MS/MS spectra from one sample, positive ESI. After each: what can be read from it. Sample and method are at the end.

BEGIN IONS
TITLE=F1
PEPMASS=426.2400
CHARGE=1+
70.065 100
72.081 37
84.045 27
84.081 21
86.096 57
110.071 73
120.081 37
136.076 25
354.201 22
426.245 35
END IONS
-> By mass alone: 136.076 C8H10NO+, 120.081 C8H10N+, 110.071 C5H8N3+, 86.096 C5H12N+, 84.081 C5H10N+, 84.045 C4H6NO+, 72.081 C4H10N+, 70.065 C4H8N+. Commonly read as 136.076 (tyrosine immonium), 120.081 (phenylalanine immonium), 110.071 (histidine immonium), though other structures fit. No formula scored well. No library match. It comes off at 1.3 min.

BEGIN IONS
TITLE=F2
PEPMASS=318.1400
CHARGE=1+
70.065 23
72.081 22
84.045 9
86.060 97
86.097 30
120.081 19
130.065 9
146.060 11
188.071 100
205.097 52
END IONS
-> By mass alone: 86.097 C5H12N+, 86.060 C4H8NO+, 84.045 C4H6NO+, 72.081 C4H10N+, 70.065 C4H8N+. Commonly read as 86.097 (leucine or isoleucine immonium), 70.065 (proline immonium), though other structures fit. No formula scored well. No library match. It comes off at 1.3 min.

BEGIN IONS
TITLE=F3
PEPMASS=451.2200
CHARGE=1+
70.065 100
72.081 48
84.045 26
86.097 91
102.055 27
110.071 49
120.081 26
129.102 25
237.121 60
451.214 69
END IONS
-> By mass alone: 120.081 C8H10N+, 110.071 C5H8N3+, 102.055 C4H8NO2+, 86.097 C5H12N+, 84.045 C4H6NO+, 72.081 C4H10N+, 70.065 C4H8N+. Commonly read as 120.081 (phenylalanine immonium), 110.071 (histidine immonium), 86.097 (leucine or isoleucine immonium), though other structures fit. No formula scored well. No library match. It comes off at 1.4 min.

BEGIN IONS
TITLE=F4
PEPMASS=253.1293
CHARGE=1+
70.065 60 C4H8N+
72.081 3
84.081 10 C5H10N+
86.097 10 C5H12N+
110.071 61 C5H8N3+
136.076 7 C8H10NO+
156.077 100 C6H10N3O2+ loss of C5H7NO
166.062 6 C7H8N3O2+ loss of C4H9NO
235.119 51 C11H15N4O2+ loss of H2O
253.130 16 precursor
END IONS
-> [M+H]+ of C11H16N4O3; probably Pro-His, O=C(O)C(Cc1cnc[nH]1)NC(=O)C1CCCN1 or a near isomer. Estimated probability 0.74. It comes off at 1.4 min.
Structure candidates for C11H16N4O3 [M+H]+, most likely first: Pro-His, O=C(O)C(Cc1cnc[nH]1)NC(=O)C1CCCN1 (74%) | Histidylproline, NC(Cc1c[nH]cn1)C(=O)N1CCCC1C(=O)O (7%) | other (19%)

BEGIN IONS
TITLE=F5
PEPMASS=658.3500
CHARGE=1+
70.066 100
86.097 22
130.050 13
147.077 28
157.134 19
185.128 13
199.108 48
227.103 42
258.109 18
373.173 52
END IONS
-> By mass alone: 157.134 C8H17N2O+, 147.077 C5H11N2O3+, 130.050 C5H8NO3+, 86.097 C5H12N+, 70.066 C4H8N+. Commonly read as 86.097 (leucine or isoleucine immonium), 70.066 (proline immonium), though other structures fit. No formula scored well. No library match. It comes off at 1.4 min.

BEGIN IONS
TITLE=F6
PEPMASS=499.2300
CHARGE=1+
70.066 73 C4H8N+
72.081 34 C4H10N+
86.097 33 C5H12N+
110.071 100 C5H8N3+
156.078 15 C6H10N3O2+
185.165 22 C10H21N2O+
245.114 17
285.136 16
288.120 21 C11H18N3O6+
382.153 13
END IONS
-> Tentative composition C24H31N6O6+. Estimated probability 0.74. It comes off at 1.5 min.

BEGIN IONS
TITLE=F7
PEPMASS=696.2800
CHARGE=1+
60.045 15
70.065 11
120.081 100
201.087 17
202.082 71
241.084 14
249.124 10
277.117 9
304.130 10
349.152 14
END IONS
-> By mass alone: 120.081 C8H10N+, 70.065 C4H8N+, 60.045 C2H6NO+. Commonly read as 120.081 (phenylalanine immonium), though other structures fit. No formula scored well. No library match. It comes off at 1.7 min.

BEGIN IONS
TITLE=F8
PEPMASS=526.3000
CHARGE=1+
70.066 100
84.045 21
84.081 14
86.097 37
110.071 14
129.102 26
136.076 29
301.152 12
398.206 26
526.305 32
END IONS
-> By mass alone: 136.076 C8H10NO+, 110.071 C5H8N3+, 86.097 C5H12N+, 84.081 C5H10N+, 84.045 C4H6NO+, 70.066 C4H8N+. Commonly read as 136.076 (tyrosine immonium), 86.097 (leucine or isoleucine immonium), 84.045 (glutamate or glutamine fragment), though other structures fit. No formula scored well. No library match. It comes off at 1.7 min.

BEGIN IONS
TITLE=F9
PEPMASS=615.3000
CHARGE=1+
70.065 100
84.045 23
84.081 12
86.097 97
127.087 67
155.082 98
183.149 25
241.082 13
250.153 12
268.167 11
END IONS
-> By mass alone: 155.082 C7H11N2O2+, 127.087 C6H11N2O+, 86.097 C5H12N+, 84.081 C5H10N+, 84.045 C4H6NO+, 70.065 C4H8N+. Commonly read as 86.097 (leucine or isoleucine immonium), 84.045 (glutamate or glutamine fragment), 70.065 (proline immonium), though other structures fit. No formula scored well. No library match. It comes off at 1.8 min.

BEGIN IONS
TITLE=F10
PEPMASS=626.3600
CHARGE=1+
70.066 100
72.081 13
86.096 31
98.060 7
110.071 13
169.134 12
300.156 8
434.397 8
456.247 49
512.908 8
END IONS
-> By mass alone: 169.134 C9H17N2O+, 110.071 C5H8N3+, 86.096 C5H12N+, 72.081 C4H10N+, 70.066 C4H8N+. Commonly read as 86.096 (leucine or isoleucine immonium), 70.066 (proline immonium), though other structures fit. No formula scored well. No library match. It comes off at 1.8 min.

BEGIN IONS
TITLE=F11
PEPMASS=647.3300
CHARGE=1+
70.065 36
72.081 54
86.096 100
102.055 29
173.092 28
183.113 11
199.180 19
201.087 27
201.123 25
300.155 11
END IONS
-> By mass alone: 173.092 C7H13N2O3+, 102.055 C4H8NO2+, 86.096 C5H12N+, 72.081 C4H10N+, 70.065 C4H8N+. Commonly read as 86.096 (leucine or isoleucine immonium), 70.065 (proline immonium), though other structures fit. No formula scored well. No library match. It comes off at 1.9 min.

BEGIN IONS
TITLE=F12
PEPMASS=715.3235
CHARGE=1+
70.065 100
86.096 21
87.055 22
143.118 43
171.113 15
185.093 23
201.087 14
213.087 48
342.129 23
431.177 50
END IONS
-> By mass alone: 171.113 C8H15N2O2+, 143.118 C7H15N2O+, 87.055 C3H7N2O+, 86.096 C5H12N+, 70.065 C4H8N+. Commonly read as 86.096 (leucine or isoleucine immonium), 70.065 (proline immonium), though other structures fit. Formula candidates: C28H51N4O17+ (score 0.23, explains 97%). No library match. It comes off at 1.9 min.

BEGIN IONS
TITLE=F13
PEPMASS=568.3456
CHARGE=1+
70.065 100 C4H8N+
72.081 24 C4H10N+
84.081 81 C5H10N+
86.097 44 C5H12N+
110.071 79 C5H8N3+
116.071 21 C5H10NO2+
129.102 54
183.150 51 C10H19N2O+
211.144 45 C11H19N2O2+
237.121 23
END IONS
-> Likely formula C26H45N7O7 ([M+H]+, ion C26H46N7O7+). This scan alone may not settle the call. Estimated probability 0.89. It comes off at 1.9 min.
Structure candidates for C26H45N7O7 [M+H]+, most likely first: CC(C)CC(NC(=O)C1CCCN1)C(=O)NC(CC(N)=O)C(=O)N1CCCC1C(=O)NC(CCCCN)C(=O)O (14%) | CCC(C)C(NC(=O)C1CCCN1)C(=O)NC(CC(N)=O)C(=O)N1CCCC1C(=O)NC(CCCCN)C(=O)O (in silico) (6%) | other (80%)

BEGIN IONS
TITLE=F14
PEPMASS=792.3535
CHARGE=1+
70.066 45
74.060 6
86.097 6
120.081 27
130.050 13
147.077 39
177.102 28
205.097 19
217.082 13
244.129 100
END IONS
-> By mass alone: 147.077 C5H11N2O3+, 130.050 C5H8NO3+, 120.081 C8H10N+, 86.097 C5H12N+, 74.060 C3H8NO+, 70.066 C4H8N+. Commonly read as 120.081 (phenylalanine immonium), 70.066 (proline immonium), though other structures fit. No formula scored well. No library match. It comes off at 2.0 min.

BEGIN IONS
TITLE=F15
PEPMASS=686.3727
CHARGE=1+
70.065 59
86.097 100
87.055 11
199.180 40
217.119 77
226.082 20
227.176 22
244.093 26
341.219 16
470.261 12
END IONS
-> By mass alone: 87.055 C3H7N2O+, 86.097 C5H12N+, 70.065 C4H8N+. Commonly read as 86.097 (leucine or isoleucine immonium), 70.065 (proline immonium), though other structures fit. No formula scored well. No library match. It comes off at 2.1 min.

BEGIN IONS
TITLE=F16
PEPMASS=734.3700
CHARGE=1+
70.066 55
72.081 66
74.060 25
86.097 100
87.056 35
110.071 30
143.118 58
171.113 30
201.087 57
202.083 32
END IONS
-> By mass alone: 171.113 C8H15N2O2+, 110.071 C5H8N3+, 87.056 C3H7N2O+, 86.097 C5H12N+, 74.060 C3H8NO+, 72.081 C4H10N+, 70.066 C4H8N+. Commonly read as 110.071 (histidine immonium), 86.097 (leucine or isoleucine immonium), 70.066 (proline immonium), though other structures fit. Formula candidates: C33H56N3O15+ (score 0.34, explains 100%). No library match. It comes off at 2.1 min.

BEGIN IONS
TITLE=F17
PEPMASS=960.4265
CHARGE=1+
72.081 100 C4H10N+
102.055 24 C4H8NO2+
169.097 17 C8H13N2O2+
186.087 47 C7H12N3O3+
187.071 40 C7H11N2O4+
197.092 17 C9H13N2O3+
214.119 57 C9H16N3O3+
245.077 36
301.115 16
344.145 16
END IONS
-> Likely formula C38H61N11O18 ([M+H]+, ion C38H62N11O18+). Estimated probability 0.80. It comes off at 2.1 min.

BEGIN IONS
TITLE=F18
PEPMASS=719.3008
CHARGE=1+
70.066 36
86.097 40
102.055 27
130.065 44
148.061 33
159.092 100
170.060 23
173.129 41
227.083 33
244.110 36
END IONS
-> By mass alone: 173.129 C8H17N2O2+, 159.092 C10H11N2+, 148.061 C5H10NO4+, 130.065 C9H8N+, 102.055 C4H8NO2+, 86.097 C5H12N+, 70.066 C4H8N+. Commonly read as 159.092 (tryptophan immonium), 130.065 (indole methylene), 86.097 (leucine or isoleucine immonium), though other structures fit. No formula scored well. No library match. It comes off at 2.1 min.

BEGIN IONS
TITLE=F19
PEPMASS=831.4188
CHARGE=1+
70.065 51 C4H8N+
72.081 47 C4H10N+
84.081 23 C5H10N+
86.097 100 C5H12N+
101.071 18 C4H9N2O+
173.091 15
183.113 12 C9H15N2O2+
185.165 34 C10H21N2O+
230.077 27 C8H12N3O5+
457.204 17 C30H25N4O+
END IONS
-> Tentative composition C46H55N8O7+. Estimated probability 0.53. It comes off at 2.2 min.

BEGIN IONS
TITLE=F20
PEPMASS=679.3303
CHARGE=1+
70.065 100 C4H8N+
86.097 20 C5H12N+
106.050 6 C3H8NO3+
136.076 26 C8H10NO+
199.108 46 C9H15N2O3+
217.118 6 C9H17N2O4+
227.103 69 C10H15N2O4+
269.114 9
390.165 11
495.209 27 C22H31N4O9+
END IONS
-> Tentative composition C31H47N6O11+. Estimated probability 0.58. It comes off at 2.2 min.

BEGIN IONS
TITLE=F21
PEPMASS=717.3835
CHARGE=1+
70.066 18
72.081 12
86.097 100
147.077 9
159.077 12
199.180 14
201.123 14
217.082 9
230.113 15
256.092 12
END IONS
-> By mass alone: 159.077 C6H11N2O3+, 147.077 C5H11N2O3+, 86.097 C5H12N+, 72.081 C4H10N+, 70.066 C4H8N+. Commonly read as 86.097 (leucine or isoleucine immonium), 70.066 (proline immonium), though other structures fit. No formula scored well. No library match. It comes off at 2.2 min.

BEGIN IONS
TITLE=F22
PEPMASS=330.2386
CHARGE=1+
70.065 21 C4H8N+
71.069 4
72.081 50 C4H10N+
84.081 9 C5H10N+
86.097 100 C5H12N+
185.165 73 C10H21N2O+
186.169 3
213.160 20 C11H21N2O2+
230.158 5
231.172 6
END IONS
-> Likely formula C16H31N3O4 ([M+H]+, ion C16H32N3O4+). Estimated probability 1.00. It comes off at 2.2 min.
Structure candidates for C16H31N3O4 [M+H]+, most likely first: Leu-Val-Val, CC(C)CC(N)C(=O)NC(C(=O)NC(C(=O)O)C(C)C)C(C)C (11%) | Ile-Val-Val, CCC(C)C(N)C(=O)NC(C(=O)NC(C(=O)O)C(C)C)C(C)C (5%) | Val-Ile-Val, CCC(C)C(NC(=O)C(N)C(C)C)C(=O)NC(C(=O)O)C(C)C (5%) | Val-Leu-Val, CC(C)CC(NC(=O)C(N)C(C)C)C(=O)NC(C(=O)O)C(C)C (3%) | other (76%)

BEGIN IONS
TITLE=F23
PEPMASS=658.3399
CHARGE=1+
70.065 89 C4H8N+
72.081 100 C4H10N+
86.097 46 C5H12N+
110.071 24 C5H8N3+
129.102 28
203.103 49 C8H15N2O4+
244.093 21 C9H14N3O5+
272.124 34 C11H18N3O5+
343.162 28 C14H23N4O6+
428.251 20
END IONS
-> Tentative composition C28H48N7O11+. Another ion of the same compound would help confirm this. Estimated probability 0.78. It comes off at 2.3 min.

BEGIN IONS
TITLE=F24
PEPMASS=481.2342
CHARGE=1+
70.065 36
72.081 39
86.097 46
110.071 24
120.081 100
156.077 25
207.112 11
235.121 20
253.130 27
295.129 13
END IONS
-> By mass alone: 156.077 C6H10N3O2+, 120.081 C8H10N+, 110.071 C5H8N3+, 86.097 C5H12N+, 72.081 C4H10N+, 70.065 C4H8N+. Commonly read as 120.081 (phenylalanine immonium), 110.071 (histidine immonium), 86.097 (leucine or isoleucine immonium), though other structures fit. No formula scored well. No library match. It comes off at 2.3 min.

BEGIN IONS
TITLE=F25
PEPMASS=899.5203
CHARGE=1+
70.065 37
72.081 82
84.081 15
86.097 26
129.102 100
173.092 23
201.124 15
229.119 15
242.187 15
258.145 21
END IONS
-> By mass alone: 173.092 C7H13N2O3+, 86.097 C5H12N+, 84.081 C5H10N+, 72.081 C4H10N+, 70.065 C4H8N+. Commonly read as 86.097 (leucine or isoleucine immonium), 84.081 (lysine or pipecolate immonium), 70.065 (proline immonium), though other structures fit. No formula scored well. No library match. It comes off at 2.4 min.

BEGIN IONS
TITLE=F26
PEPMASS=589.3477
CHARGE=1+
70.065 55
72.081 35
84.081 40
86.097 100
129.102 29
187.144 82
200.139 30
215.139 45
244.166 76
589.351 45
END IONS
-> By mass alone: 86.097 C5H12N+, 84.081 C5H10N+, 72.081 C4H10N+, 70.065 C4H8N+. Commonly read as 86.097 (leucine or isoleucine immonium), 84.081 (lysine or pipecolate immonium), 70.065 (proline immonium), though other structures fit. No formula scored well. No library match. It comes off at 2.4 min.

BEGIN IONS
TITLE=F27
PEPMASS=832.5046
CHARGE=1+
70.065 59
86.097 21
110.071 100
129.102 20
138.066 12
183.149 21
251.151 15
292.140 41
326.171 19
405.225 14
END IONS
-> By mass alone: 138.066 C6H8N3O+, 110.071 C5H8N3+, 86.097 C5H12N+, 70.065 C4H8N+. Commonly read as 110.071 (histidine immonium), 86.097 (leucine or isoleucine immonium), 70.065 (proline immonium), though other structures fit. No formula scored well. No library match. It comes off at 2.4 min.

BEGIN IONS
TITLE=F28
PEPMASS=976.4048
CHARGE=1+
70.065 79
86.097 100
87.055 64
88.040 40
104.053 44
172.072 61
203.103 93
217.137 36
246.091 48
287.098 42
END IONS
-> By mass alone: 172.072 C6H10N3O3+, 88.040 C3H6NO2+, 87.055 C3H7N2O+, 86.097 C5H12N+, 70.065 C4H8N+. Commonly read as 86.097 (leucine or isoleucine immonium), 70.065 (proline immonium), though other structures fit. No formula scored well. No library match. It comes off at 2.5 min.

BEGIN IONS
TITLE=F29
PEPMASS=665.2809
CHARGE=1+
70.065 14 C4H8N+
86.097 100 C5H12N+
104.053 25 C4H10NS+
159.077 41 C6H11N2O3+
171.077 12 C7H11N2O3+
187.072 47 C7H11N2O4+
219.080 17
229.119 11 C10H17N2O4+
300.155 11 C13H22N3O5+
415.182 18
END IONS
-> Tentative composition C26H45N6O12S+. Estimated probability 0.56. It comes off at 2.6 min.
Structure candidates for C26H44N6O12S [M+H]+, most likely first: CCC(C)C(NC(=O)C(CCC(=O)O)NC(=O)CNC(=O)C(CCSC)NC(=O)C(N)CC(=O)O)C(=O)NC(C(=O)O)C(C)O (in silico) (9%) | CSCCC(NC(=O)C(CC(=O)O)NC(=O)C(C)NC(=O)C(N)CC(C)C)C(=O)NC(CC(=O)O)C(=O)NC(C(=O)O)C(C)O (in silico) (3%) | other (88%)

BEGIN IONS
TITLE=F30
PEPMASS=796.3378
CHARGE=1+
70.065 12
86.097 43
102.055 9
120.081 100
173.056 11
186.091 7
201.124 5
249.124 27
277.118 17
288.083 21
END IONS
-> By mass alone: 173.056 C6H9N2O4+, 120.081 C8H10N+, 102.055 C4H8NO2+, 86.097 C5H12N+, 70.065 C4H8N+. Commonly read as 120.081 (phenylalanine immonium), 86.097 (leucine or isoleucine immonium), though other structures fit. No formula scored well. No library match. It comes off at 2.6 min.

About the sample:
Species: Mus musculus
MS platform: Q Exactive
Study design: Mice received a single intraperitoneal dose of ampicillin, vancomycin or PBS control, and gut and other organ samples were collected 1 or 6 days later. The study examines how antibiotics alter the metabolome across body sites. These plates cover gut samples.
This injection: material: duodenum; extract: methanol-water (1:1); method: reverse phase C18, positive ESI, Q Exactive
Project: ABX 3D Mouse Plates 1-16
Repository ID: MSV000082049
